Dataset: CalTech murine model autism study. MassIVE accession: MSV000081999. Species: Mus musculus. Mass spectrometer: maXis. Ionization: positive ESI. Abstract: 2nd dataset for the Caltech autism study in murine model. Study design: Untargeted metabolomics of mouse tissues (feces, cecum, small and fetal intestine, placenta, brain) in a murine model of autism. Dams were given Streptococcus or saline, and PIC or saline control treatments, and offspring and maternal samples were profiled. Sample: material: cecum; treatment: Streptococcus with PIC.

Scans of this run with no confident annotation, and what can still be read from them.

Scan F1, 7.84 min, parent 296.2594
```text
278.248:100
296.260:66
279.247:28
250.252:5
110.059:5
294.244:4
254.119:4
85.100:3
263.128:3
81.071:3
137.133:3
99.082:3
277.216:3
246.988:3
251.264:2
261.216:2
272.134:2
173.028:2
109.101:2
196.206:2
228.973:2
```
C18H34NO2+; most likely C18H33NO2 as [M+H]+. No structure assigned.
Assigned peaks: 296.260 precursor; 278.248 C18H32NO+ (H2O lost); 250.252 C17H32N+ (CH2O2 lost); 110.059 C6H8NO+ (C12H26O lost)

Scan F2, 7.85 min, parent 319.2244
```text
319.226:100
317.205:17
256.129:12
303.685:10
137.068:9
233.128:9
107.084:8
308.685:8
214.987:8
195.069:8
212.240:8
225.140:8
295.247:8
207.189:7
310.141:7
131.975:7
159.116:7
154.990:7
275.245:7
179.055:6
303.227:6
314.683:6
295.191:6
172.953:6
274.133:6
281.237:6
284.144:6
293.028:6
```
Ion formula C18H32NaO3+; adduct and structure open. This ion alone may not settle the call.

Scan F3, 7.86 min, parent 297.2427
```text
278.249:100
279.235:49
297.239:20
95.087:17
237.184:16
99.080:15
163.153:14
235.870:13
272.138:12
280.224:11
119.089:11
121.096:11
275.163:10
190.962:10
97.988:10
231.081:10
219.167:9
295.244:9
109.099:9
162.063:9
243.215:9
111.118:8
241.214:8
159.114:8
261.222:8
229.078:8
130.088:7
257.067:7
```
Ion formula C18H33O3+; adduct and structure open. Some main peaks are unassigned, so the spectrum may be mixed.

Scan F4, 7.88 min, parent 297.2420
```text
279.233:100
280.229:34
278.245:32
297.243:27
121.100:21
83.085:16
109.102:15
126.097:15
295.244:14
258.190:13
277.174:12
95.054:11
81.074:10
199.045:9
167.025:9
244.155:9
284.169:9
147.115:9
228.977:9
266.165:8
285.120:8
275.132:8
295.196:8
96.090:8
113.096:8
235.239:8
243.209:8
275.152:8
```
Ion formula C18H33O3+; adduct and structure open.

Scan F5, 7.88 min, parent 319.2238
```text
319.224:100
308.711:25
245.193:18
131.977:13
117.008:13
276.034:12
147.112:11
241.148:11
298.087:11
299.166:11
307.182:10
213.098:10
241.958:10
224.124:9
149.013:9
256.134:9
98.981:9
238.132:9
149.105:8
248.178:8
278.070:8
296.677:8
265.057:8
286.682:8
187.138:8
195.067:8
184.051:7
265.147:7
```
Ion formula C18H32NaO3+; adduct and structure open. This ion alone may not settle the call. Some main peaks are unassigned, so the spectrum may be mixed.

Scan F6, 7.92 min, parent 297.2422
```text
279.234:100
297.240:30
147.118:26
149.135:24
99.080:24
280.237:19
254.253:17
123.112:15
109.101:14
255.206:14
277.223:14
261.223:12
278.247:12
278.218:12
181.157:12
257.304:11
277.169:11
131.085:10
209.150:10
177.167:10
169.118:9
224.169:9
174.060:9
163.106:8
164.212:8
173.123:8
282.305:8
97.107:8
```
Ion formula C18H33O3+; adduct and structure open.

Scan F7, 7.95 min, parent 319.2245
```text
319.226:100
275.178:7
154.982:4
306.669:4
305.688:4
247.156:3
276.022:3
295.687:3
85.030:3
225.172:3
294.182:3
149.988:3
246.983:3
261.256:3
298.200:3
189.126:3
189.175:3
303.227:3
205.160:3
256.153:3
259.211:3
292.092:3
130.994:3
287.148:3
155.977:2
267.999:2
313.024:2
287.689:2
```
Ion formula C18H32NaO3+; adduct and structure open. This ion alone may not settle the call.

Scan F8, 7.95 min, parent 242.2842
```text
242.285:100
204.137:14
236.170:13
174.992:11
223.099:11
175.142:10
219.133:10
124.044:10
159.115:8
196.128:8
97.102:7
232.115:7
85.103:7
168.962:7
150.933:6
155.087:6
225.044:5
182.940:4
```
Tentative composition C16H36N+.

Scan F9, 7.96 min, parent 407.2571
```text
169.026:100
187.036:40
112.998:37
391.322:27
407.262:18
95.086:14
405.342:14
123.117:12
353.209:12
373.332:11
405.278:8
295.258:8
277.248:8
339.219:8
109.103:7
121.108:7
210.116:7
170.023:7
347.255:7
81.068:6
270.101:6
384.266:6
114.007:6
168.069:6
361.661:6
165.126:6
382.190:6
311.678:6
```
Fragments with one fitting formula: 123.117 C9H15+, 95.086 C7H11+. No confident formula. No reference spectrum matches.

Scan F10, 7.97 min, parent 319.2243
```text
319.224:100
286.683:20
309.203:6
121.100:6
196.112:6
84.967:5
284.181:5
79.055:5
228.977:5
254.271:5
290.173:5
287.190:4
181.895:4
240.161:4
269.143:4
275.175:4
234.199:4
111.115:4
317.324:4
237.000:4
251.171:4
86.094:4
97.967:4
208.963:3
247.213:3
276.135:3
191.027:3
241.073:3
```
Ion formula C18H32NaO3+; adduct and structure open. This ion alone may not settle the call.

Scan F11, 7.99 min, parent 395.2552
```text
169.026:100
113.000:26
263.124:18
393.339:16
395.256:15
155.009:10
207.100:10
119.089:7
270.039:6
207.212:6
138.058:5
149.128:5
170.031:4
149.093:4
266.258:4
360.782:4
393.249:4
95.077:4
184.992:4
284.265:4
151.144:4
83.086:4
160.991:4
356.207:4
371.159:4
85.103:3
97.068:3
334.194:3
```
Tentative composition C19H40O6P+.
Assigned peaks: 395.256 precursor; 207.212 C15H27+ (C4H13O6P lost); 207.100 C12H15O3+ (C7H25O3P lost); 169.026 C4H10O5P+; 113.000 CH6O4P+

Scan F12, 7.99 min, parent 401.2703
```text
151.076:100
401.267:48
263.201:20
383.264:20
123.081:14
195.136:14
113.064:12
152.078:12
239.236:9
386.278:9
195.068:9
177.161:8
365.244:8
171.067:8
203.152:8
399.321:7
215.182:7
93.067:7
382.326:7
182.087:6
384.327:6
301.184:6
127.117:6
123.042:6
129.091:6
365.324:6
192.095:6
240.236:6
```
C25H37O4+; most likely C25H36O4 as [M+H]+. No structure assigned.
Structure candidates for C25H36O4 [M+H]+, most likely first: 11'-carboxy-gamma-tocotrienol, CC(=CCCC1(C)CCc2cc(O)c(C)c(C)c2O1)CCC=C(C)CCC(=O)O 0.37; not listed 0.63
Assigned peaks: 401.267 precursor; 263.201 C17H27O2+ (C8H10O2 lost); 239.236 C16H31O+ (C9H6O3 lost); 151.076 C9H11O2+; 129.091 C7H13O2+; 123.081 C8H11O+

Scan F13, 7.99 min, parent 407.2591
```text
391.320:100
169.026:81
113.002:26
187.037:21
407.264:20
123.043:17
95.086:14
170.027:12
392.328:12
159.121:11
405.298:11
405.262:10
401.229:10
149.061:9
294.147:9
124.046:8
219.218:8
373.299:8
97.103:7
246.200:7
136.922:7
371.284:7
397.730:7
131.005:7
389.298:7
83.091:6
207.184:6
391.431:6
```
Fragments with one fitting formula: 97.103 C7H13+, 95.086 C7H11+. No confident formula. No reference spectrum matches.

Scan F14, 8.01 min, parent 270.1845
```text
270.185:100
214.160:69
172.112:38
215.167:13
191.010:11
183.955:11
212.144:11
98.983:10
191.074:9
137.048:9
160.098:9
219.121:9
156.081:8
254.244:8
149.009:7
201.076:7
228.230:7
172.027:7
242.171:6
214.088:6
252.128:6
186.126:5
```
C18H24NO+; most likely C18H23NO as [M+H]+. No structure assigned.
Assigned peaks: 270.185 precursor; 214.160 C15H20N+ (C3H4O lost); 212.144 C15H18N+ (C3H6O lost); 186.126 C13H16N+ (C5H8O lost); 172.112 C12H14N+ (C6H10O lost); 156.081 C11H10N+ (C7H14O lost)

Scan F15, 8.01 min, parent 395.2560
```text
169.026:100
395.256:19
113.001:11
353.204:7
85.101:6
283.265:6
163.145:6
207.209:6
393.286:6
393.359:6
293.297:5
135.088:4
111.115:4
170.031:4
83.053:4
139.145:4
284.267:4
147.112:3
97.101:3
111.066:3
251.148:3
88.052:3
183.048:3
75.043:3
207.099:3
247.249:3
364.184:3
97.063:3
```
Tentative composition C19H40O6P+.
Assigned peaks: 395.256 precursor; 283.265 C18H35O2+ (CH5O4P lost); 207.209 C15H27+ (C4H13O6P lost); 169.026 C4H10O5P+; 85.101 C6H13+

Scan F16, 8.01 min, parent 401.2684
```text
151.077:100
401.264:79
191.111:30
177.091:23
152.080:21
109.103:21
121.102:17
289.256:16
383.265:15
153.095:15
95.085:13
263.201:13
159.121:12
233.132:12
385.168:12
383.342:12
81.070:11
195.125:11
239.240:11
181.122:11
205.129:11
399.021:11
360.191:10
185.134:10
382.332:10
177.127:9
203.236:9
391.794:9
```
Fragments with one fitting formula: 121.102 C9H13+, 95.085 C7H11+, 81.070 C6H9+. No confident formula. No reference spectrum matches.

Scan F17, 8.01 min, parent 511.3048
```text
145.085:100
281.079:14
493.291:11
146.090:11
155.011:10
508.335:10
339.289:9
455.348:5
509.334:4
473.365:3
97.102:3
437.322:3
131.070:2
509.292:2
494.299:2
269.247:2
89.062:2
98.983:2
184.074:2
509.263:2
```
Tentative composition C24H48O9P+.
Assigned peaks: 493.291 C24H46O8P+ (H2O lost); 339.289 C21H39O3+ (C3H9O6P lost); 155.011 C3H8O5P+; 145.085 C7H13O3+

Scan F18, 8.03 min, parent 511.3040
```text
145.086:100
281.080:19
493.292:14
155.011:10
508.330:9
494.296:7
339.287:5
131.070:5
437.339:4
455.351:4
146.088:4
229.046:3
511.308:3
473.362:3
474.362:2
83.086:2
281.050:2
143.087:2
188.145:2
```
Tentative composition C24H48O9P+.
Assigned peaks: 511.308 precursor; 493.292 C24H46O8P+ (H2O lost); 339.287 C21H39O3+ (C3H9O6P lost); 155.011 C3H8O5P+; 145.086 C7H13O3+; 131.070 C6H11O3+

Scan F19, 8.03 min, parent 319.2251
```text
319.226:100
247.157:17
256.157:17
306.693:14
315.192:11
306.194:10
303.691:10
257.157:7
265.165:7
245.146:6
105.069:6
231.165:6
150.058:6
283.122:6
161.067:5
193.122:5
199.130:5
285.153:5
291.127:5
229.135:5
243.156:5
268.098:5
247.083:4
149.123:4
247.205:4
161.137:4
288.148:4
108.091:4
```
Tentative composition C18H32NaO3+. This ion alone may not settle the call.
